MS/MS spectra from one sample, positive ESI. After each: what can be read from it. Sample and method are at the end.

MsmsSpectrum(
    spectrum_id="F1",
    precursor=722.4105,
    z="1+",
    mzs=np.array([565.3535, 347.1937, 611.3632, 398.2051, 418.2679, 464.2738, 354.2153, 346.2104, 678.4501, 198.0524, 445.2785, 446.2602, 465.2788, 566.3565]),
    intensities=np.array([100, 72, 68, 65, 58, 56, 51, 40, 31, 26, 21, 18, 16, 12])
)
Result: C37H57N5NaO8+; most likely C37H57N5O8 as [M+Na]+. No structure assigned. A better scan would help confirm this. Elutes at 16.3 min.
Fragment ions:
m/z 611.3632 C31H50N5NaO6+•
m/z 446.2602 C19H36N5O7+
m/z 418.2679 C21H37N3NaO4+
m/z 398.2051 C20H29N3NaO4+
m/z 354.2153 C19H29N3NaO2+
m/z 347.1937 C17H28N2NaO4+
m/z 346.2104 C17H29N3NaO3+
m/z 198.0524 C10H9NNaO2+

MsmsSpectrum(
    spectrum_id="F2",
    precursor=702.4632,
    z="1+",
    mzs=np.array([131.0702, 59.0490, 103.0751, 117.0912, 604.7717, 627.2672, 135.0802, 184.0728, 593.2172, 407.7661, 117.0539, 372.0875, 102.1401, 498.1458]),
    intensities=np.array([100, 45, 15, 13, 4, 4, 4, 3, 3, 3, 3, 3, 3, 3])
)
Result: C33H68NO14+; most likely C33H64O14 as [M+NH4]+. No structure assigned. Likely class: Carboxylic acids and derivatives. Elutes at 16.5 min.
Fragment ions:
m/z 131.0702 C6H11O3+
m/z 117.0912 C6H13O2+
m/z 103.0751 C5H11O2+
m/z 59.0490 C3H7O+

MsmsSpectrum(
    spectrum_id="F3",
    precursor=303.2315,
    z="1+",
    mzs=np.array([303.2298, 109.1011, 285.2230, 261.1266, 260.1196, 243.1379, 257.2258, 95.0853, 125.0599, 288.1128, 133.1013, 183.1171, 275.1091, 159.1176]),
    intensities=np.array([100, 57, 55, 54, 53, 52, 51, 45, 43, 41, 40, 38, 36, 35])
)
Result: Composition C20H31O2+; not identified further. Elutes at 17.3 min.

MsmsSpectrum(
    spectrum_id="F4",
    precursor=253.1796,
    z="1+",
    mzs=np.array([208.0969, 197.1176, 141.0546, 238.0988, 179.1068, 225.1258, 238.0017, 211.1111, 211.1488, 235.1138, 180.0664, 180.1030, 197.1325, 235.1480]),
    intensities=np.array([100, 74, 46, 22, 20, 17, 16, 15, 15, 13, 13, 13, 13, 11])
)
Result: C15H25O3+; most likely C15H24O3 as [M+H]+. No structure assigned. Elutes at 17.3 min.

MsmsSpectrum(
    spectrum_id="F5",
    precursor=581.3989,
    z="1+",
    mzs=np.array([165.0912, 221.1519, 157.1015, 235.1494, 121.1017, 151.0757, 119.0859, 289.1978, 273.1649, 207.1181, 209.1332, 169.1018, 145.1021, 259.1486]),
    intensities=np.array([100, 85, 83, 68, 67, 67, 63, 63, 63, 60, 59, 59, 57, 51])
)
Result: C40H53O3+; most likely C40H52O3 as [M+H]+. No structure assigned. Likely class: Prenol lipids. Elutes at 18.1 min.
Fragment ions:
m/z 259.1486 C20H19+
m/z 209.1332 C16H17+
m/z 169.1018 C13H13+
m/z 165.0912 C10H13O2+
m/z 157.1015 C12H13+
m/z 151.0757 C9H11O2+
m/z 145.1021 C11H13+
m/z 121.1017 C9H13+
m/z 119.0859 C9H11+

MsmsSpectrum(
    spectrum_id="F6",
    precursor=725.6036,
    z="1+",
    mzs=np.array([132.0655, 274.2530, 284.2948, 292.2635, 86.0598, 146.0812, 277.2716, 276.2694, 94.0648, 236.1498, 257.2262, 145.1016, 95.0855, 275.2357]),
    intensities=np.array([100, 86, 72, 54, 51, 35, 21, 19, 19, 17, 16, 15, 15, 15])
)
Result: Tentative formulas, best first: C42H81N2O7+ (88% of fragment height). Assuming C42H81N2O7+: assigned ions: 292.2635 C19H34NO+, 284.2948 C18H38NO+, 274.2530 C19H32N+, 257.2262 C19H29+, 236.1498 C10H22NO5+, 146.0812 C6H12NO3+, 145.1016 C11H13+, 132.0655 C5H10NO3+, 95.0855 C7H11+, 94.0648 C6H8N+, 86.0598 C4H8NO+. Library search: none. Elutes at 21.0 min.

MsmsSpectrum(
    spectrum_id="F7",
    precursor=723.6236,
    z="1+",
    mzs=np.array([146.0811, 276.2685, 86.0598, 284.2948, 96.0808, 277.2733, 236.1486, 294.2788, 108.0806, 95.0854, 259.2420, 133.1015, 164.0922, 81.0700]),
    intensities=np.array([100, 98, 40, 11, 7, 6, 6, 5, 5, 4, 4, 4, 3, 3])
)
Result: Tentative formulas, best first: C43H83N2O6+ (90% of fragment height). Assuming C43H83N2O6+: main product ions: 294.2788 C19H36NO+, 284.2948 C18H38NO+, 276.2685 C19H34N+, 259.2420 C19H31+, 236.1486 C10H22NO5+, 146.0811 C6H12NO3+, 108.0806 C7H10N+, 96.0808 C6H10N+, 95.0854 C7H11+, 86.0598 C4H8NO+. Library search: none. Elutes at 21.1 min.

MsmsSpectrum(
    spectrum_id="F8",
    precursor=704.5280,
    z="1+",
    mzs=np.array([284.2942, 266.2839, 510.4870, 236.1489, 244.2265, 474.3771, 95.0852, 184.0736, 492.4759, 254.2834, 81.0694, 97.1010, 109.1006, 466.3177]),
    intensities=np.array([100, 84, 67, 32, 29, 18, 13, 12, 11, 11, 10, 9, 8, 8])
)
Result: Tentatively Alpha-Galactouronosylceramide II, CCCCCCCCCCCCCCCC(O)C(COC1OC(C(=O)O)C(O)C(O)C1O)NC(=O)C(O)CCCCCCCCCCCC or a related isomer (C38H73NO10, [M+H]+). Likely class: Sphingolipids. Elutes at 22.1 min.
Chance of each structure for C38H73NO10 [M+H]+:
64% Alpha-Galactouronosylceramide II, CCCCCCCCCCCCCCCC(O)C(COC1OC(C(=O)O)C(O)C(O)C1O)NC(=O)C(O)CCCCCCCCCCCC
36% not listed
Fragment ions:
m/z 510.4870 C32H64NO3+
m/z 492.4759 C32H62NO2+
m/z 474.3771 C26H52NO6+
m/z 284.2942 C18H38NO+
m/z 266.2839 C18H36N+
m/z 254.2834 C17H36N+
m/z 244.2265 C14H30NO2+
m/z 236.1489 C10H22NO5+
m/z 184.0736 C9H12O4+•
m/z 109.1006 C8H13+
m/z 97.1010 C7H13+
m/z 95.0852 C7H11+
m/z 81.0694 C6H9+

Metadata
Source given for the study: environmental samples
Mass spectrometer: Q Exactive
Preparation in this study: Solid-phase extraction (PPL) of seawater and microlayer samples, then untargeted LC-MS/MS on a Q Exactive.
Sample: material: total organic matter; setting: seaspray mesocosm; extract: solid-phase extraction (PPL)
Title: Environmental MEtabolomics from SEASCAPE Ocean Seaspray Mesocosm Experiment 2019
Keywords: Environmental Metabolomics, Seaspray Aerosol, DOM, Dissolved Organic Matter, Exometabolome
